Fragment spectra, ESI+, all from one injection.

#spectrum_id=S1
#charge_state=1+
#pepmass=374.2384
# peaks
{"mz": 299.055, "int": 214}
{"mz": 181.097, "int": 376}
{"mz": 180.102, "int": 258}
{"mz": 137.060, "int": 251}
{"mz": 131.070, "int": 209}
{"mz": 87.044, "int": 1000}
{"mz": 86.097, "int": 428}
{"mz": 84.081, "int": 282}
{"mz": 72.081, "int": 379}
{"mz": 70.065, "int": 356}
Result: Low-mass fragments fit 137.060 C8H9O2+, 131.070 C6H11O3+, 87.044 C4H7O2+, 86.097 C5H12N+, 84.081 C5H10N+, 72.081 C4H10N+, 70.065 C4H8N+. Eluted at 2.3 min.

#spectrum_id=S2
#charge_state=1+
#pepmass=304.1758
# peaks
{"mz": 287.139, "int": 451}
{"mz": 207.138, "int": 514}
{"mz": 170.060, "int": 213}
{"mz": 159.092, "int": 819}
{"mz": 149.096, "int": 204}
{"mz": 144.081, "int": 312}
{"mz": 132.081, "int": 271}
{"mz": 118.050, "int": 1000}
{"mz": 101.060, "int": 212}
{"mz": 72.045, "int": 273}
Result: Low-mass fragments fit 159.092 C10H11N2+, 118.050 C4H8NO3+, 101.060 C5H9O2+, 72.045 C3H6NO+. Eluted at 2.3 min.

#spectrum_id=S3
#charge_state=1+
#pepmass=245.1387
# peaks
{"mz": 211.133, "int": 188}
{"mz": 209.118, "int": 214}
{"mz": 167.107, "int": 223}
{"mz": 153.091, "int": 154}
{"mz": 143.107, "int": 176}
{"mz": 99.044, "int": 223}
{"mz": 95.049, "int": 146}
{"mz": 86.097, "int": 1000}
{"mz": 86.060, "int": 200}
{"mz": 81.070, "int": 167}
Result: Precursor loses 2 H2O to 209.118. Low-mass fragments fit 167.107 C10H15O2+, 153.091 C9H13O2+, 143.107 C8H15O2+, 99.044 C5H7O2+, 95.049 C6H7O+, 86.097 C5H12N+, 86.060 C4H8NO+, 81.070 C6H9+. Eluted at 2.3 min.

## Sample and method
Species: Homo sapiens
Acquired on: Q Exactive
Study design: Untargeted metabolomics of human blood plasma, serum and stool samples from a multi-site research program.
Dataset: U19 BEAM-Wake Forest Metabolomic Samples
